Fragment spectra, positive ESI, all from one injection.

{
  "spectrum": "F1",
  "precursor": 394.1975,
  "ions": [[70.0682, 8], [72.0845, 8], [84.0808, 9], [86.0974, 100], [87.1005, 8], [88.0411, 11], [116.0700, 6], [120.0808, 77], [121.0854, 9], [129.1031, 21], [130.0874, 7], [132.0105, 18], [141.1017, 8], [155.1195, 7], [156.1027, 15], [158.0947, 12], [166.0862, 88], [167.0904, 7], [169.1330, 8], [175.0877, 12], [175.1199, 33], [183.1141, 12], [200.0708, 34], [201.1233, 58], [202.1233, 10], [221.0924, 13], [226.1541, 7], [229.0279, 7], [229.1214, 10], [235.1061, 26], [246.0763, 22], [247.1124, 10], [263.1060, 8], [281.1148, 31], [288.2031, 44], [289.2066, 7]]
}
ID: Likely formula C19H27N3O6 ([M+H]+, ion C19H28N3O6+). This scan alone may not settle the call. Observed at 218 s.
Annotated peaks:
  281.1148 = C13H17N2O5+ (C6H11NO lost)
  247.1124 = C18H15O+ (CH13N3O5 lost)
  246.0763 = C13H12NO4+ (C6H16N2O2 lost)
  221.0924 = C11H13N2O3+ (C8H15NO3 lost)
  202.1233 = C13H16NO+ (C6H12N2O5 lost)
  201.1233 = C9H17N2O3+ (C10H11NO3 lost)
  200.0708 = C12H10NO2+ (C7H18N2O4 lost)
  175.0877 = C10H11N2O+
  169.1330 = C9H17N2O+
  166.0862 = C9H12NO2+
  156.1027 = C8H14NO2+
  141.1017 = C7H13N2O+
  129.1031 = C6H13N2O+
  120.0808 = C8H10N+
  116.0700 = C5H10NO2+
  86.0974 = C5H12N+
  84.0808 = C5H10N+
Structure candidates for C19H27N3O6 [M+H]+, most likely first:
  Leu-Asp-Phe, CC(C)CC(N)C(=O)NC(CC(=O)O)C(=O)NC(Cc1ccccc1)C(=O)O 0.30
  Ile-Asp-Phe, CCC(C)C(N)C(=O)NC(CC(=O)O)C(=O)NC(Cc1ccccc1)C(=O)O 0.03
  other 0.67

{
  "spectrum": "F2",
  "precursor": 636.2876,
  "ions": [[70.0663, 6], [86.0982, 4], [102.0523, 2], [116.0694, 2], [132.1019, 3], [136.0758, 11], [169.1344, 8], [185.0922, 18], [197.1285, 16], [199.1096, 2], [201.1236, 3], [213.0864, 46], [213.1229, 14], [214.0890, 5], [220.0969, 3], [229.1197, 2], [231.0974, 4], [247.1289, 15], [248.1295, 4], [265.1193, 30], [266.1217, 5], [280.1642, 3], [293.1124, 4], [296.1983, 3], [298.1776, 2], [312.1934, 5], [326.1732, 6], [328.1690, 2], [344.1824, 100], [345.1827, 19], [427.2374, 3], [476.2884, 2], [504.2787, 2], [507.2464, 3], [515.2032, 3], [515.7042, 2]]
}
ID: Fragments with one fitting formula: 169.1344 C9H17N2O+, 136.0758 C8H10NO+. No confident formula. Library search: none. Observed at 219 s.

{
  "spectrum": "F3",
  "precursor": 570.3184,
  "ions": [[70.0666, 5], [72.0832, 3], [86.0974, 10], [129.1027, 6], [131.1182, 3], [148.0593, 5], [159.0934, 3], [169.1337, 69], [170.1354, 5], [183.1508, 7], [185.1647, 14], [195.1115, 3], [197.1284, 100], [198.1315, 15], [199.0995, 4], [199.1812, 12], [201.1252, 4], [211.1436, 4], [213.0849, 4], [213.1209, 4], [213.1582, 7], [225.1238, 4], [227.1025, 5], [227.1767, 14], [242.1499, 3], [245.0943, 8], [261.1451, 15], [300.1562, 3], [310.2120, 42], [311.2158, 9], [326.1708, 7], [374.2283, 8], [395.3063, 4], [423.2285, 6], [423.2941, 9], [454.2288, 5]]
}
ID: Fragments with one fitting formula: 169.1337 C9H17N2O+, 129.1027 C6H13N2O+. No confident formula. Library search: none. Observed at 220 s.

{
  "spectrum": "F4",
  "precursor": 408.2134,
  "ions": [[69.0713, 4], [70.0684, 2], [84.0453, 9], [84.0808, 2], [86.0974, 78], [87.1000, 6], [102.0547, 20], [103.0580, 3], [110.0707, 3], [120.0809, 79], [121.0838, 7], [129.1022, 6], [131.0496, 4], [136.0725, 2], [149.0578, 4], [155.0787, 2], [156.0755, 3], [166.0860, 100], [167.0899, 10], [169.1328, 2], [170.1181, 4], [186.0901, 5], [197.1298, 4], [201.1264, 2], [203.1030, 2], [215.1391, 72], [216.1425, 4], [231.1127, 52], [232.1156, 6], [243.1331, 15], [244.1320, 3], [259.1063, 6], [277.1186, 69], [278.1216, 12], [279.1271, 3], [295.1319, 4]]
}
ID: Likely formula C20H29N3O6 ([M+H]+, ion C20H30N3O6+). Observed at 221 s.
Annotated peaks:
  277.1186 = C14H17N2O4+ (C6H13NO2 lost)
  231.1127 = C13H15N2O2+ (C7H15NO4 lost)
  215.1391 = C10H19N2O3+ (C10H11NO3 lost)
  170.1181 = C9H16NO2+
  166.0860 = C9H12NO2+
  129.1022 = C6H13N2O+
  120.0809 = C8H10N+
  102.0547 = C4H8NO2+
  86.0974 = C5H12N+
  84.0453 = C4H6NO+
Structure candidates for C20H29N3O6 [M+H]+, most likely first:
  Ile-Glu-Phe, CCC(C)C(N)C(=O)NC(CCC(=O)O)C(=O)NC(Cc1ccccc1)C(=O)O 0.17
  Leu-Glu-Phe, CC(C)CC(N)C(=O)NC(CCC(=O)O)C(=O)NC(Cc1ccccc1)C(=O)O 0.13
  other 0.70

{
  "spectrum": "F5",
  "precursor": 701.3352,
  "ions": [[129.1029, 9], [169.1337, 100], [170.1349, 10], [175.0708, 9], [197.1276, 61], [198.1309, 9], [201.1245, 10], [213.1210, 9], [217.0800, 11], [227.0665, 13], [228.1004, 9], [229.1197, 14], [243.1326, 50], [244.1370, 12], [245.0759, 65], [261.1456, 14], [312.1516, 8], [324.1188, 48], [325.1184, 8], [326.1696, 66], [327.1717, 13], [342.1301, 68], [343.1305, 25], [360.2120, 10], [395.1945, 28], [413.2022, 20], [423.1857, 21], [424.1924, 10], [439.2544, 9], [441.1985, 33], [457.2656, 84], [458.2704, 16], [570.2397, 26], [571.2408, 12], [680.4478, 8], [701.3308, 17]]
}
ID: Fragments with one fitting formula: 169.1337 C9H17N2O+, 129.1029 C6H13N2O+. No confident formula. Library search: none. Observed at 222 s.

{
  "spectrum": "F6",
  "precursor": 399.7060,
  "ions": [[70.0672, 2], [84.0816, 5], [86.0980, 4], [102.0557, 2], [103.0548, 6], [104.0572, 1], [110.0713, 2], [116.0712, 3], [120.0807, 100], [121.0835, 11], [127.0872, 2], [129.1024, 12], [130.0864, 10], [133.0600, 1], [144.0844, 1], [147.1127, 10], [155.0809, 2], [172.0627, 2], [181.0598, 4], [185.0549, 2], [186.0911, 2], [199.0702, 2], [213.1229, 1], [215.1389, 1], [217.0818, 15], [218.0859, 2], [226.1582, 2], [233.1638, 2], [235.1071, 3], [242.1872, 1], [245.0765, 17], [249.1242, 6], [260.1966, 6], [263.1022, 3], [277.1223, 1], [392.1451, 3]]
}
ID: Fragments with one fitting formula: 147.1127 C6H15N2O2+, 130.0864 C6H12NO2+, 129.1024 C6H13N2O+, 120.0807 C8H10N+, 103.0548 C8H7+. No confident formula. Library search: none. Observed at 223 s.

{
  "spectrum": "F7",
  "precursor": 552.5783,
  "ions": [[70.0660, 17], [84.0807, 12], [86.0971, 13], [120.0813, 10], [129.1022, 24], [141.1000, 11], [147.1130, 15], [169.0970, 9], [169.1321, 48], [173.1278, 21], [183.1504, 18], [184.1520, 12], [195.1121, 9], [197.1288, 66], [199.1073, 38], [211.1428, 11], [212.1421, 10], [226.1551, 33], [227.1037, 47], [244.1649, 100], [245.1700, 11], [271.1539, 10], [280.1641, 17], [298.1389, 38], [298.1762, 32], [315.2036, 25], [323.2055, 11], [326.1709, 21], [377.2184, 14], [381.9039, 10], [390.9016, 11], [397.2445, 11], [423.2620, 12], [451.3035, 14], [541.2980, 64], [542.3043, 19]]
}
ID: Fragments with one fitting formula: 147.1130 C6H15N2O2+, 120.0813 C8H10N+, 86.0971 C5H12N+, 84.0807 C5H10N+. No confident formula. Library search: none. Observed at 223 s.

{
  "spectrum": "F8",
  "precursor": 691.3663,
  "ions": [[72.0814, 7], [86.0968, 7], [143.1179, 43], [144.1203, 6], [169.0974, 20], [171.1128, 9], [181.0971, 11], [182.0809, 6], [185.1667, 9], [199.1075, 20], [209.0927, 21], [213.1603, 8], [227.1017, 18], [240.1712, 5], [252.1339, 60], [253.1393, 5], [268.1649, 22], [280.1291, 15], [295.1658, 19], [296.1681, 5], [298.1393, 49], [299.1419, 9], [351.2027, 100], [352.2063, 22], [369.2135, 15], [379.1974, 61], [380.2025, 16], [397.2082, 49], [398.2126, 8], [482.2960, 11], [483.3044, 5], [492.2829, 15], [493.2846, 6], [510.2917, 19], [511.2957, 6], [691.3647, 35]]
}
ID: Fragments with one fitting formula: 169.0974 C8H13N2O2+, 143.1179 C7H15N2O+, 86.0968 C5H12N+, 72.0814 C4H10N+. No confident formula. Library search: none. Observed at 225 s.

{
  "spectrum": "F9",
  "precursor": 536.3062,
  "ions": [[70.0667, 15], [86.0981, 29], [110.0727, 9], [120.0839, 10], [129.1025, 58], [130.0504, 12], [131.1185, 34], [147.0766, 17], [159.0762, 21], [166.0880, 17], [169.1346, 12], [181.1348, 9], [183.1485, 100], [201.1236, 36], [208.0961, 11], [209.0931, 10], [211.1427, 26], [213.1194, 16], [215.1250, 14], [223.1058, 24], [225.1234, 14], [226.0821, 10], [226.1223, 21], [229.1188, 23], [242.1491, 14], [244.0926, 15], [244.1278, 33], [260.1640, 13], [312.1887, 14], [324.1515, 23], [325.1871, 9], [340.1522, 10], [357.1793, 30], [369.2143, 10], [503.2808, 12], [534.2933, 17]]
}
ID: Fragments with one fitting formula: 169.1346 C9H17N2O+, 159.0762 C6H11N2O3+, 147.0766 C5H11N2O3+, 131.1185 C6H15N2O+, 130.0504 C5H8NO3+, 129.1025 C6H13N2O+. No confident formula. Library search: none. Observed at 225 s.

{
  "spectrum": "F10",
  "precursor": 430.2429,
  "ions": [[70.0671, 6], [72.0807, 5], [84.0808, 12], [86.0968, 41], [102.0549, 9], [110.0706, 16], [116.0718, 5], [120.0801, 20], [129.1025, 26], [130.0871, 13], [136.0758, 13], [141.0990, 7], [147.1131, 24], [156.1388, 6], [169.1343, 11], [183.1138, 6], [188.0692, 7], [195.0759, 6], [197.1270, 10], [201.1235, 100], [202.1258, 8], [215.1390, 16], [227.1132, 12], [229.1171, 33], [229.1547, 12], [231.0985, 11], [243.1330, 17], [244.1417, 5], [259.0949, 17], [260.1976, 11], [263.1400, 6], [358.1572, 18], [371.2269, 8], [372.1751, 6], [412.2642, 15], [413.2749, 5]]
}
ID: Tentative composition C21H36NO8+. This scan alone may not settle the call. Some main peaks are unassigned, so the spectrum may be mixed. Observed at 225 s.

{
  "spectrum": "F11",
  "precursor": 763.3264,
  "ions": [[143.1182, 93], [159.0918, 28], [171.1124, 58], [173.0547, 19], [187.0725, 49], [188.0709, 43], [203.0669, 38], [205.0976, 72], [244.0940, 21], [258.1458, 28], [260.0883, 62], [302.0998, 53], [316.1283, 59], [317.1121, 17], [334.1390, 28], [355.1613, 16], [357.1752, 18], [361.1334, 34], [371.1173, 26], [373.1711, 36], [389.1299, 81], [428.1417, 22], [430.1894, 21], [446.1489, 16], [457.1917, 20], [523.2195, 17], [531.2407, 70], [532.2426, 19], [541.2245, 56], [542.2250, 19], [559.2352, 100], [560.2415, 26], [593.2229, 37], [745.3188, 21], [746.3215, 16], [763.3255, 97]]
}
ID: Tentative composition C33H47N8O13+. Observed at 226 s.
Annotated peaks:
  763.3255 = precursor
  746.3215 = C33H46N8O12+•
  745.3188 = C33H45N8O12+ (H2O lost)
  446.1489 = C11H24N7O12+
  357.1752 = C14H29O10+
  205.0976 = C11H13N2O2+
  188.0709 = C11H10NO2+
  171.1124 = C8H15N2O2+
  159.0918 = C10H11N2+
  143.1182 = C7H15N2O+

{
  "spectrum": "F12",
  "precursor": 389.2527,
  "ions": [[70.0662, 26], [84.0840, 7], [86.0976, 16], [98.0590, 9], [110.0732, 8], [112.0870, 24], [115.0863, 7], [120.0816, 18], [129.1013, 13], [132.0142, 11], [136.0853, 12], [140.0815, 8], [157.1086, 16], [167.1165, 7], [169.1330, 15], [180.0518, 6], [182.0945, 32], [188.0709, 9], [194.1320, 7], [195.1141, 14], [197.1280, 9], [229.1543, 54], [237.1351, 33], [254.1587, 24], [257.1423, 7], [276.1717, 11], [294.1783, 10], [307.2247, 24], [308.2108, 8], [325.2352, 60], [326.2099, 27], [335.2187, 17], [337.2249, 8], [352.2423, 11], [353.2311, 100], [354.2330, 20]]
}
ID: Neutral losses: 2 H2O to 353.2311. Fragments with one fitting formula: 157.1086 C6H13N4O+, 140.0815 C6H10N3O+, 120.0816 C8H10N+, 115.0863 C5H11N2O+, 112.0870 C5H10N3+. No confident formula. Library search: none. Observed at 226 s.

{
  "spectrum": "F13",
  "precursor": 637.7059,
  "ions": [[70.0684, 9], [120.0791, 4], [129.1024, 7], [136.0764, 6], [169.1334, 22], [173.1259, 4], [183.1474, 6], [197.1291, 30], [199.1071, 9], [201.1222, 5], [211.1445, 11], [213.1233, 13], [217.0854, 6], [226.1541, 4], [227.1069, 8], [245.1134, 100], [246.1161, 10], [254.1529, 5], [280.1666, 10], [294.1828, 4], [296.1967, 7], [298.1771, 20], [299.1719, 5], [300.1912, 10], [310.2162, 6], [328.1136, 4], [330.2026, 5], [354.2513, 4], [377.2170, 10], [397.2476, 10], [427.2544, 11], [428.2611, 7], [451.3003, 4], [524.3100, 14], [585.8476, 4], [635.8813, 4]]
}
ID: Fragments with one fitting formula: 136.0764 C8H10NO+, 129.1024 C6H13N2O+. No confident formula. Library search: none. Observed at 227 s.

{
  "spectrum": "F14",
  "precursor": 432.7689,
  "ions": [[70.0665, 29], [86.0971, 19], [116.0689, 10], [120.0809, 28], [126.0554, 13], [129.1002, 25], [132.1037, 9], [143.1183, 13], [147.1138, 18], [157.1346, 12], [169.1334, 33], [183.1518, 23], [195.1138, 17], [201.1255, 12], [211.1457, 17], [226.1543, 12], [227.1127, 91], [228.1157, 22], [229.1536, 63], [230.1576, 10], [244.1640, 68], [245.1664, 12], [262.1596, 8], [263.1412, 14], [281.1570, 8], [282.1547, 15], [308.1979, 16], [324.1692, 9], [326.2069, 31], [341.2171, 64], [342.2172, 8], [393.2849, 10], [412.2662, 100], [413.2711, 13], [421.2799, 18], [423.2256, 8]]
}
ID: Fragments with one fitting formula: 143.1183 C7H15N2O+, 126.0554 C6H8NO2+, 120.0809 C8H10N+, 86.0971 C5H12N+. No confident formula. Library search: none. Observed at 227 s.

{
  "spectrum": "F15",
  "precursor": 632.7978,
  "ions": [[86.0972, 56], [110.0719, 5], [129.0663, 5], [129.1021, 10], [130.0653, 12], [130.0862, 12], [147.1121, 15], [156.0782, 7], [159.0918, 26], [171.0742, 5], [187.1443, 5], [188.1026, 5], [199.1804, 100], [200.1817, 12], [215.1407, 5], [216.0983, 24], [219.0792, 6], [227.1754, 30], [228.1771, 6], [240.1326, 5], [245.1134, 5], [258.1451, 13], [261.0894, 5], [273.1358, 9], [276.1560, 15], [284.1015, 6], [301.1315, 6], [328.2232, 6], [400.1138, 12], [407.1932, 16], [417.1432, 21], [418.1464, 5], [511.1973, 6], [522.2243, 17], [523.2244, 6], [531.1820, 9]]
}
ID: Fragments with one fitting formula: 159.0918 C10H11N2+, 130.0653 C9H8N+, 86.0972 C5H12N+. No confident formula. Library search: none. Observed at 228 s.

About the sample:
Source given for the study: food metagenome
Instrument: maXis
Preparation in this study: Ethanol extraction (FoodOmics protocol); C18 reversed-phase UHPLC; Bruker maXis Impact qTOF, positive polarity, MS and MS/MS.
Method: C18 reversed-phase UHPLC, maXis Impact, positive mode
Material: beef
Extract: ethanol
Title: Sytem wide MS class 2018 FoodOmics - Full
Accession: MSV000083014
